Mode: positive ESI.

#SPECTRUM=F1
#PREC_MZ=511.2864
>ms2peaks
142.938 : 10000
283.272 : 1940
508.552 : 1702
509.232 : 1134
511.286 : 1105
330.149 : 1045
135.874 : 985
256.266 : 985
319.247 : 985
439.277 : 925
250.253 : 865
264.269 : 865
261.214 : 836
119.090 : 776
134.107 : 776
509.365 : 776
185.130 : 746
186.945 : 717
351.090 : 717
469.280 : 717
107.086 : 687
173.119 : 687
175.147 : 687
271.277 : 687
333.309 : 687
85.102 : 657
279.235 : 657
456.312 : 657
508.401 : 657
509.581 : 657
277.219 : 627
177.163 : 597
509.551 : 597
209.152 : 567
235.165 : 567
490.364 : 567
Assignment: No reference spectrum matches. No confident formula. By mass alone: 107.086 C8H11+, 85.102 C6H13+. RT 12.2 min.

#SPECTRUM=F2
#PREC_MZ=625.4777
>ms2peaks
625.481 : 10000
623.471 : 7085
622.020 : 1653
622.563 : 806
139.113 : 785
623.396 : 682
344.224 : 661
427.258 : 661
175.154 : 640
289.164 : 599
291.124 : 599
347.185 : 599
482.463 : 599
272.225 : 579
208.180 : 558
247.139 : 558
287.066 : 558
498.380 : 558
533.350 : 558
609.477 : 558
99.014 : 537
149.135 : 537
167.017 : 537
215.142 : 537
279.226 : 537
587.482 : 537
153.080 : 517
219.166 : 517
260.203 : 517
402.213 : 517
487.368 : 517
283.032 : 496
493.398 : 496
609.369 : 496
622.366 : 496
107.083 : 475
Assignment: Best ion formula, uncertain: C40H65O5+. This scan alone may not settle the call. RT 12.2 min.

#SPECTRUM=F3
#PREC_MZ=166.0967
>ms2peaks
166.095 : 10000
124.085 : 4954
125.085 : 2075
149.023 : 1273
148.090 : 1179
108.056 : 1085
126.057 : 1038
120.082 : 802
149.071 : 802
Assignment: Best ion formula, uncertain: C8H12N3O+. (p = 0.68). RT 12.3 min.
Ranked candidates for C8H11N3O [M+H]+: 0.11 N-(2,4-diaminophenyl)acetamide, CC(=O)Nc1ccc(N)cc1N; 0.05 CC(=O)Nc1c(N)cccc1N (in silico); 0.03 CC(=O)Nc1cc(C)cc(N)n1 (in silico); 0.81 none of these
Peaks: 124.085 C6H10N3+ (loss of C2H2O); 149.071 C8H9N2O+ (loss of NH3); 166.095 precursor

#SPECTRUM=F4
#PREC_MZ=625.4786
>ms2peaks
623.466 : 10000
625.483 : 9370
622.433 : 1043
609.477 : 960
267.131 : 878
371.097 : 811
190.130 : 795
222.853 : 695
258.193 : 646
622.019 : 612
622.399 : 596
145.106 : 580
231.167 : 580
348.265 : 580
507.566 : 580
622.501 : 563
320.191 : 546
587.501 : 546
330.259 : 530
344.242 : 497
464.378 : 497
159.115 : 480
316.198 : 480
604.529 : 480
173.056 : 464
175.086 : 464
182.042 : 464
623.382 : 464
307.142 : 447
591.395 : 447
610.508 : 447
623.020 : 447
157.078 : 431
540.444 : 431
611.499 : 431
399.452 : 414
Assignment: Composition C38H66NaO5+; not identified further. This ion alone may not settle the call. RT 12.3 min.

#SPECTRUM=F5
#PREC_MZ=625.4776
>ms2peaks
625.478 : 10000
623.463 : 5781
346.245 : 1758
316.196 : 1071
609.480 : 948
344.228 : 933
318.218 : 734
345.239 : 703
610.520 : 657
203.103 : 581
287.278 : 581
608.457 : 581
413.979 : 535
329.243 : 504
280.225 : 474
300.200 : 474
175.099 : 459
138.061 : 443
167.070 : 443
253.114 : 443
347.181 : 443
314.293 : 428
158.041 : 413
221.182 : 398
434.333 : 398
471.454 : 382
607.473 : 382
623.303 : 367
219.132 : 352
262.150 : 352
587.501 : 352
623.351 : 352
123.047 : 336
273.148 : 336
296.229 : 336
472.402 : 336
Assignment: Composition C38H66NaO5+; not identified further. This ion alone may not settle the call. RT 12.4 min.

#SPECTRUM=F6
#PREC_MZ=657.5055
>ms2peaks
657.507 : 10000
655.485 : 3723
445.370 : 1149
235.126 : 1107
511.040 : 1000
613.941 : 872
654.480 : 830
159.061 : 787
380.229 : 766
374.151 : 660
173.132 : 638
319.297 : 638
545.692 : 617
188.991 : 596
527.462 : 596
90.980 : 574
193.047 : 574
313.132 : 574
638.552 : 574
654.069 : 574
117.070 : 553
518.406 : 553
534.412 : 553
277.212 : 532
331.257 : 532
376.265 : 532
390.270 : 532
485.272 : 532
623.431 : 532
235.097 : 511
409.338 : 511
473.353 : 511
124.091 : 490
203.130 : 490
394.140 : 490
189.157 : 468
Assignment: Best ion formula, uncertain: C39H70NaO6+. This scan alone may not settle the call. RT 12.4 min.

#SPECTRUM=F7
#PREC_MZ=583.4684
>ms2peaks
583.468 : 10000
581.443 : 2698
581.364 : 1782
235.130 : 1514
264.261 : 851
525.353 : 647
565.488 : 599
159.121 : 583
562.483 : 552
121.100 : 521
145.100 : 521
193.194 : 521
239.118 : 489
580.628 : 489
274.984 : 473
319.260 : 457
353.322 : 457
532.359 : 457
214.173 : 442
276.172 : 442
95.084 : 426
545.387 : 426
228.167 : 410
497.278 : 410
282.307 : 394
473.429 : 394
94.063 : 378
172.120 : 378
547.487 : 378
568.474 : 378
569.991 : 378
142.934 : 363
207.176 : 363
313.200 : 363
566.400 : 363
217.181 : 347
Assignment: Best ion formula, uncertain: C36H64NaO4+. This ion alone may not settle the call. RT 12.4 min.

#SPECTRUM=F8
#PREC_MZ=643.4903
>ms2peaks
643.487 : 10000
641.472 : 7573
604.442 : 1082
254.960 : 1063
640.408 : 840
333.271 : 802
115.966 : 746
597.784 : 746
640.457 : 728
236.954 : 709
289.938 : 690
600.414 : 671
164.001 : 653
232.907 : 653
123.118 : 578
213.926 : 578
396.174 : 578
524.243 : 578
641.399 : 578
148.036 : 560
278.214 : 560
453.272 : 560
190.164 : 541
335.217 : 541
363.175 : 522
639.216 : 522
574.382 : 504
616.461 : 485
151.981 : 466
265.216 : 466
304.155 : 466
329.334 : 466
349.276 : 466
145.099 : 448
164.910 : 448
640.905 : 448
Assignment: Best ion formula, uncertain: C38H68NaO6+. This scan alone may not settle the call. RT 12.4 min.

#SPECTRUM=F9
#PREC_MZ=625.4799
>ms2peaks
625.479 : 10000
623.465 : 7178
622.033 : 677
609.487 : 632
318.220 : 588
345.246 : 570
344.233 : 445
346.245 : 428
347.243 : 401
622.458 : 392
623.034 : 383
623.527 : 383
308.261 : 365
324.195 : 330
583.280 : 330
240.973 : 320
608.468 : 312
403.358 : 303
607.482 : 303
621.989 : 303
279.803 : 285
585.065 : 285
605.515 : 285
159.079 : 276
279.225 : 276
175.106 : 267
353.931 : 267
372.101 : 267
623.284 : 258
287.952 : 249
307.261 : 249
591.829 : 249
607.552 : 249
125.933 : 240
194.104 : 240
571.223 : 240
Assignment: Composition C38H66NaO5+; not identified further. This ion alone may not settle the call. RT 12.4 min.

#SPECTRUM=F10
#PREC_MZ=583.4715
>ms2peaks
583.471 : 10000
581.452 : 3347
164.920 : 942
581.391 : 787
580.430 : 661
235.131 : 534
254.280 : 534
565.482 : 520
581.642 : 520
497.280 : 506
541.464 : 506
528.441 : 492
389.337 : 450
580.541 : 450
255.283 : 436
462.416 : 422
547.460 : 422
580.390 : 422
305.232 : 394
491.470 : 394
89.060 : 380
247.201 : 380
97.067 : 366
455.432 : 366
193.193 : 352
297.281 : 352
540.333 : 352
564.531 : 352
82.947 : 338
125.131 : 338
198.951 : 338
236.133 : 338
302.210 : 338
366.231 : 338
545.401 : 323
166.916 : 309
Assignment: Best ion formula, uncertain: C36H64NaO4+. This ion alone may not settle the call. RT 12.4 min.

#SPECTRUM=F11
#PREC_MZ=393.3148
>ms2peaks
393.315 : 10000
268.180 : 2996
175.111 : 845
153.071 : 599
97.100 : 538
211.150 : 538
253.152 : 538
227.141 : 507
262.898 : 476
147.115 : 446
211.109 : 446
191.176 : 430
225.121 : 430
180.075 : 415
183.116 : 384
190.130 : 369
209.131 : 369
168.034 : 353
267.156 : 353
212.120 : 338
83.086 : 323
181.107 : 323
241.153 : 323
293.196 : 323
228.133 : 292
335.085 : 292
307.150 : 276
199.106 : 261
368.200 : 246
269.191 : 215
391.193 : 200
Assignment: Best ion formula, uncertain: C28H41O+. This scan alone may not settle the call. (p = 0.71). RT 12.4 min.
Ranked candidates for C28H40O [M+H]+: 0.29 Ergosta-4,6,8(14),22-tetraen-3-one, CC(C)C(C)C=CC(C)C1CCC2=C3C=CC4=CC(=O)CCC4(C)C3CCC21C; 0.71 none of these
Peaks: 83.086 C6H11+; 97.100 C7H13+; 147.115 C11H15+; 153.071 C12H9+; 175.111 C12H15O+; 183.116 C14H15+; 209.131 C16H17+; 211.109 C15H15O+; 227.141 C16H19O+; 269.191 C19H25O+; 393.315 precursor

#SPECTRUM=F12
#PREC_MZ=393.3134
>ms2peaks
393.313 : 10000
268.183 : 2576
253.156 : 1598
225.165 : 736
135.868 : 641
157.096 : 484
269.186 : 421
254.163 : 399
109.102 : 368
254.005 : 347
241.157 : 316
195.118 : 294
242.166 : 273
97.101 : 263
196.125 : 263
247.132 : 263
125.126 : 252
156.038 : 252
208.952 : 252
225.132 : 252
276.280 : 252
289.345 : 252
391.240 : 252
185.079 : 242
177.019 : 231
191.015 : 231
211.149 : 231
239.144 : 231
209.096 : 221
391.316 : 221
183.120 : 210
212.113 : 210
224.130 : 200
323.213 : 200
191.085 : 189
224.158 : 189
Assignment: Best ion formula, uncertain: C28H41O+. This scan alone may not settle the call. (p = 0.72). RT 12.4 min.
Ranked candidates for C28H40O [M+H]+: 0.29 Ergosta-4,6,8(14),22-tetraen-3-one, CC(C)C(C)C=CC(C)C1CCC2=C3C=CC4=CC(=O)CCC4(C)C3CCC21C; 0.71 none of these
Peaks: 97.101 C7H13+; 109.102 C8H13+; 191.085 C15H11+; 195.118 C15H15+; 209.096 C15H13O+; 211.149 C16H19+; 239.144 C17H19O+; 241.157 C17H21O+; 253.156 C18H21O+; 393.313 precursor

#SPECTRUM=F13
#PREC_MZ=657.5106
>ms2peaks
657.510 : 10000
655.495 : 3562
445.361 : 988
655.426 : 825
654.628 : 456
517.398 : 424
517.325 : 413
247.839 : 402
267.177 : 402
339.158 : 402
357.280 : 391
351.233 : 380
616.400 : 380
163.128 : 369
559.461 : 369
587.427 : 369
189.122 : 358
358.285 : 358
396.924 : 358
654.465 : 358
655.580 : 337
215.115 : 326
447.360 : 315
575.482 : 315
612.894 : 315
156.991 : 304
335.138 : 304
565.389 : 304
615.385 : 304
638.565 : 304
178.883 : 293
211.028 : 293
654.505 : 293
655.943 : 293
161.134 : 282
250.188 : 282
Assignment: Best ion formula, uncertain: C39H70NaO6+. This scan alone may not settle the call. RT 12.4 min.

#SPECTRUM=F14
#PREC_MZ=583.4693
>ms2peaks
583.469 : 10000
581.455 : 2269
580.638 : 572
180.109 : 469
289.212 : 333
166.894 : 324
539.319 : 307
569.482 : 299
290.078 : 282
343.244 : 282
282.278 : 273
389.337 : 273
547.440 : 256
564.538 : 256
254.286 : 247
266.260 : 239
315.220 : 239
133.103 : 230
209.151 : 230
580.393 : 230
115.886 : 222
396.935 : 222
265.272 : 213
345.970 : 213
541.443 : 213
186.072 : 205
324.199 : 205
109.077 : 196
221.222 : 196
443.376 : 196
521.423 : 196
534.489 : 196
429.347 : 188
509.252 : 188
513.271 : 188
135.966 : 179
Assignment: Best ion formula, uncertain: C36H64NaO4+. This ion alone may not settle the call. RT 12.4 min.

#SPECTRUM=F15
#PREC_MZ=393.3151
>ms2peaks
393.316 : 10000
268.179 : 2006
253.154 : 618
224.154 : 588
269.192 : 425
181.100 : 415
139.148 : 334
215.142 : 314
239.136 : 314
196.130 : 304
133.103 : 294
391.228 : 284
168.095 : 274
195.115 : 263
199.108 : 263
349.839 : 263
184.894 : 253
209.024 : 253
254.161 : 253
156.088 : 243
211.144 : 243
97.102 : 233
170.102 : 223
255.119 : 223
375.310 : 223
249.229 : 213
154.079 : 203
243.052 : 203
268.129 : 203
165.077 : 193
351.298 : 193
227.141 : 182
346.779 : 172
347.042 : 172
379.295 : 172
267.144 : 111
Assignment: Best ion formula, uncertain: C28H41O+. This scan alone may not settle the call. RT 12.5 min.

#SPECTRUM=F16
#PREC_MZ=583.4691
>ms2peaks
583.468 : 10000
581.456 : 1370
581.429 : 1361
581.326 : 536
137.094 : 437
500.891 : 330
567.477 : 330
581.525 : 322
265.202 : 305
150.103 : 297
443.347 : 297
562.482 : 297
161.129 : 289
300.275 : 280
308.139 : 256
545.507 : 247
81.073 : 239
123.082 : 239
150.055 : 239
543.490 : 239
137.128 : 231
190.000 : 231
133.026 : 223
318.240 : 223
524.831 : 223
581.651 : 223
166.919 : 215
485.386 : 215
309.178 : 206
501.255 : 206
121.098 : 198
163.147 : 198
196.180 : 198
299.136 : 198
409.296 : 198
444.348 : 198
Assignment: Best ion formula, uncertain: C36H64NaO4+. This ion alone may not settle the call. RT 12.5 min.

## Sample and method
Organism: Mus musculus
Instrument: maXis
Health: FVB, NASH driven HCC
Method: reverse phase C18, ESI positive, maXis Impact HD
Time: 5 months
Strain: C57Bl/6
Antibiotics: none
Material: feces
Treatment: high-fat diet
Extract: ethanol-water (9:1)
Project: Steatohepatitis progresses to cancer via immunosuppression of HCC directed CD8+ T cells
